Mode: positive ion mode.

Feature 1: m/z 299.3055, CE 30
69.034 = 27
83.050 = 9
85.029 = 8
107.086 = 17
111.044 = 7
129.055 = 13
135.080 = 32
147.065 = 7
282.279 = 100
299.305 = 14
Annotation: Ion formula C18H39N2O+; adduct and structure open.

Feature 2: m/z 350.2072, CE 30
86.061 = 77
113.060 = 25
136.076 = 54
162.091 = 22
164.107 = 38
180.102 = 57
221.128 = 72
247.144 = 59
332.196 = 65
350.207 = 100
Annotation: Fragments with one fitting formula: 113.060 C6H9O2+, 86.061 C4H8NO+. No formula scored well. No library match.

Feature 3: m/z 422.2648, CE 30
86.061 = 44 C4H8NO+
126.091 = 10 C7H12NO+
131.086 = 10 C10H11+
154.086 = 20 C8H12NO2+
156.102 = 11 C8H14NO2+
162.091 = 8 C10H12NO+
180.102 = 9 C10H14NO2+
337.211 = 8
404.254 = 82
422.264 = 100 precursor
Annotation: Ion formula probably C22H36N3O5+.
